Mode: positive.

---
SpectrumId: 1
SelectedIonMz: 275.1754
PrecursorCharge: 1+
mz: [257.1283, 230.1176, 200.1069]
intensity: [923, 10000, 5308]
label: [null, "C14H16NO2+", "C13H14NO+"]
Interpretation: Likely formula C16H22N2O2 ([M+H]+, ion C16H23N2O2+). (p = 0.74). Observed at 2.1 min.

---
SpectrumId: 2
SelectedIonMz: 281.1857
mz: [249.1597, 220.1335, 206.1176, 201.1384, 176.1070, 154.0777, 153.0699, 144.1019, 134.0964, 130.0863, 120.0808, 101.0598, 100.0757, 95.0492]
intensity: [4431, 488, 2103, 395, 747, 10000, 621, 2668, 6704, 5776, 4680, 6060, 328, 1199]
label: ["C14H21N2O2+", "C13H18NO2+", "C12H16NO2+", null, "C11H14NO+", "C12H10+•", "C12H9+", "C7H14NO2+", "C9H12N+", "C6H12NO2+", "C8H10N+", "C5H9O2+", null, "C6H7O+"]
Interpretation: Tentative composition C15H25N2O3+. (p = 0.54). Observed at 2.1 min.

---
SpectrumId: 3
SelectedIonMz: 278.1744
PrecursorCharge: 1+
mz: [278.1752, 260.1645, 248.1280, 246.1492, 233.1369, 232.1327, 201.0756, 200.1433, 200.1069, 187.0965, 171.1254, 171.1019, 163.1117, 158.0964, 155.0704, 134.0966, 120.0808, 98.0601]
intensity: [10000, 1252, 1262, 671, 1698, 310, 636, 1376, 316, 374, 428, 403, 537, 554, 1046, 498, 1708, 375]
label: ["precursor", "C16H22NO2+", "C14H18NO3+", "C15H20NO2+", null, "C14H18NO2+", null, "C14H18N+", "C13H14NO+", null, null, "C9H15O3+", "C11H15O+", "C11H12N+", "C8H11O3+", "C9H12N+", "C8H10N+", "C5H8NO+"]
Interpretation: Likely formula C16H23NO3 ([M+H]+, ion C16H24NO3+). (p = 0.83). Observed at 2.2 min.

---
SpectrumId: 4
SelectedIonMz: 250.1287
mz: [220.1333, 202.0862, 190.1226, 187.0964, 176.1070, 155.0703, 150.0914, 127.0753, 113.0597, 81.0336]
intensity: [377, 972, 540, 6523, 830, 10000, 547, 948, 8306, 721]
label: [null, null, null, "C9H15O4+", null, "C8H11O3+", "C9H12NO+", "C7H11O2+", "C6H9O2+", "C5H5O+"]
Interpretation: Tentative composition C10H20NO6+. (p = 0.83). Observed at 2.2 min.

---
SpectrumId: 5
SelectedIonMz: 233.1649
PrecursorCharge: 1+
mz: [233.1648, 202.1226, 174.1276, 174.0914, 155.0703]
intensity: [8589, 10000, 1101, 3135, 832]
label: ["precursor", "C13H16NO+", "C12H16N+", "C11H12NO+", null]
Interpretation: Likely formula C14H20N2O ([M+H]+, ion C14H21N2O+). (p = 0.83). Observed at 2.2 min.

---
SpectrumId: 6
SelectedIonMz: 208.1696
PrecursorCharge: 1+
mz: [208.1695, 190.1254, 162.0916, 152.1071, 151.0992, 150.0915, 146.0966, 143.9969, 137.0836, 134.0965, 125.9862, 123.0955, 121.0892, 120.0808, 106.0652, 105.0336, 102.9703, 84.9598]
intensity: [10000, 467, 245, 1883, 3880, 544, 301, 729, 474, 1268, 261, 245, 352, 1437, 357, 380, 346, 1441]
label: ["precursor", null, null, "C9H14NO+", "C9H13NO+•", "C9H12NO+", "C10H12N+", null, "C8H11NO+•", "C9H12N+", null, null, null, "C8H10N+", "C7H8N+", "C7H5O+", null, null]
Interpretation: Likely formula C13H21NO ([M+H]+, ion C13H22NO+). (p = 0.78). Observed at 2.3 min.

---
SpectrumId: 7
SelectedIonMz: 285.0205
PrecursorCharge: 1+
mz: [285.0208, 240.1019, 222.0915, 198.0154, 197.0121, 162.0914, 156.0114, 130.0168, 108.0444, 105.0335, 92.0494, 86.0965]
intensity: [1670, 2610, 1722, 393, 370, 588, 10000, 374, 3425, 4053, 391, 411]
label: ["precursor", null, null, null, null, null, "C6H6NO2S+", null, "C6H6NO+", "C7H5O+", null, null]
Interpretation: [M+H]+ of C10H9ClN4O2S; probably Sulfachloropyridazine, Nc1ccc(S(=O)(=O)Nc2ccc(Cl)nn2)cc1 or a near isomer. (p = 0.78). Observed at 2.3 min.
Ranked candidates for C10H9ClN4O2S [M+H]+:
- Sulfachloropyridazine, Nc1ccc(S(=O)(=O)Nc2ccc(Cl)nn2)cc1 (44%)
- Sulfaclozine, Nc1ccc(S(=O)(=O)Nc2cncc(Cl)n2)cc1 (29%)
- sulfachlorpyrazine, Nc1ccc(S(=O)(=O)Nc2cnc(Cl)cn2)cc1 (3%)
- not listed (24%)

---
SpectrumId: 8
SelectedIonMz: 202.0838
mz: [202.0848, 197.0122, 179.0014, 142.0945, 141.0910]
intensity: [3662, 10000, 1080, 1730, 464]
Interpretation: Ion formula C10H13NNaO2+; adduct and structure open. Another ion of the same compound would help confirm this. Some main peaks are unassigned, so the spectrum may be mixed. Observed at 2.3 min.

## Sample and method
Sample origin: Homo sapiens
Acquired on: Q Exactive
Sample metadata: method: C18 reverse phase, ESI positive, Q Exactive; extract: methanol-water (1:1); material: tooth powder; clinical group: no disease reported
Dataset: phase2 1000 teeth
Keywords: Teeth, Stains
